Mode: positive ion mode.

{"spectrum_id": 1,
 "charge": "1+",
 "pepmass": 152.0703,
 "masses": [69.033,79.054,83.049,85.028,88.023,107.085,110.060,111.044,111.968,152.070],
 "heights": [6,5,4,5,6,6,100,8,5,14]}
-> [M+H]+ of C8H9NO2; best candidate, uncertain: Acetaminophen, CC(=O)Nc1ccc(O)cc1. Estimated probability 0.50. It comes off at 2.2 min.
Annotated peaks: 69.033 = C4H5O+ (C4H5NO lost); 79.054 = C6H7+ (C2H3NO2 lost); 83.049 = C5H7O+ (C3H3NO lost); 85.028 = C4H5O2+ (C4H5N lost); 110.060 = C6H8NO+ (C2H2O lost); 111.044 = C6H7O2+ (C2H3N lost); 152.070 = C8H10NO2+ precursor
Structure candidates for C8H9NO2 [M+H]+, most likely first: 0.50 Acetaminophen, CC(=O)Nc1ccc(O)cc1; 0.13 3-Acetamidophenol, CC(=O)Nc1cccc(O)c1; 0.03 N-(6-oxocyclohexa-1,4-dien-1-yl)acetamide, CC(=O)NC1=CCC=CC1=O; 0.34 other

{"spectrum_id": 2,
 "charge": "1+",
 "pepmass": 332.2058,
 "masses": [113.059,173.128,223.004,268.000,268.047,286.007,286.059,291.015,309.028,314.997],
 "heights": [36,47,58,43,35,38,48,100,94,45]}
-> Ion formula probably C16H30NO6+. This scan alone may not settle the call. Some main peaks are unassigned, so the spectrum may be mixed. It comes off at 2.2 min.

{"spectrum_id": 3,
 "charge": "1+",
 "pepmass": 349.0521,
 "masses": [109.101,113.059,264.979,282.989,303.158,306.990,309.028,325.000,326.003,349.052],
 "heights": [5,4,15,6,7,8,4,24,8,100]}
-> Ion formula probably C14H14NaO9+. This ion alone may not settle the call. It comes off at 2.2 min.

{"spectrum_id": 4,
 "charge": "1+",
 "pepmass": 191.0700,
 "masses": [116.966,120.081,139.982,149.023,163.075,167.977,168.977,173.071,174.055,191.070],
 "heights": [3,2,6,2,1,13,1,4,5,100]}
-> Reads as calcium adduct ion (CaC5H15N2O3+). Estimated probability 0.59. It comes off at 2.3 min.

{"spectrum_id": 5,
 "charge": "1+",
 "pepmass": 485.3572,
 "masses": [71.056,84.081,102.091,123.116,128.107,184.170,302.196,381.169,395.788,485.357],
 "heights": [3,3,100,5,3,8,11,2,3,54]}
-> [M+H]+ of C26H48N2O6, probably CC1(C)CC(OC(=O)CCC(=O)OC2CC(C)(C)N(CCO)C(C)(C)C2)CC(C)(C)N1CCO. Likely class: Piperidines. Estimated probability 0.72. It comes off at 2.3 min.
Annotated peaks: 102.091 = C5H12NO+; 123.116 = C9H15+; 184.170 = C11H22NO+; 302.196 = C15H28NO5+ (C11H21NO lost); 485.357 = C26H49N2O6+ precursor
Structure candidates for C26H48N2O6 [M+H]+, most likely first: 0.72 CC1(C)CC(OC(=O)CCC(=O)OC2CC(C)(C)N(CCO)C(C)(C)C2)CC(C)(C)N1CCO; 0.04 CCON1C(C)(C)CC(OC(=O)CCC(=O)OC2CC(C)(C)N(OCC)C(C)(C)C2)CC1(C)C; 0.24 other

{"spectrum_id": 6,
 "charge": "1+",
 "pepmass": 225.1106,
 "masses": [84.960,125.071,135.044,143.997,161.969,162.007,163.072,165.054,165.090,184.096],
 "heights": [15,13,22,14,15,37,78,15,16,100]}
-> Ion formula probably C12H17O4+. This scan alone may not settle the call. Some main peaks are unassigned, so the spectrum may be mixed. It comes off at 2.3 min.

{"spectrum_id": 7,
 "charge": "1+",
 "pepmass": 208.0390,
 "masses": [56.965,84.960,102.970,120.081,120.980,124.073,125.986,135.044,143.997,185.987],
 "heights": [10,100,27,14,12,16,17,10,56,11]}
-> Reads as calcium adduct ion (CaC7H10N3O2+). Estimated probability 0.63. It comes off at 2.3 min.

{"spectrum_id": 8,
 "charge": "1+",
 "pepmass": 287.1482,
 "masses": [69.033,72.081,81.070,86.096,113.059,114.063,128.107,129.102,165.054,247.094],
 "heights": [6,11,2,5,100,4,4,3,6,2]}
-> [M+H]+ of C14H22O6; best candidate, uncertain: C=C(C)C(=O)OCCOCCOCCOC(=O)C(=C)C. Estimated probability 0.64. It comes off at 2.3 min.
Annotated peaks: 69.033 = C4H5O+; 113.059 = C6H9O2+ (C8H14O4 lost)
Structure candidates for C14H22O6 [M+H]+, most likely first: 0.64 C=C(C)C(=O)OCCOCCOCCOC(=O)C(=C)C; 0.36 other

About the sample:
Species: Alternaria
Acquired on: Q Exactive
Preparation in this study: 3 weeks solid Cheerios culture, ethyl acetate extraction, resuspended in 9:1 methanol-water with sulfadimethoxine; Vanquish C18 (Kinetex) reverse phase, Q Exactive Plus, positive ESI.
Extract: ethyl acetate
Material: fungal culture extract
Method: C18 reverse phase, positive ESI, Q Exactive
Time: 3 weeks
Study: Chemical and Genetic Fungal Diversity
Keywords: LCMS, ALTERNARIA
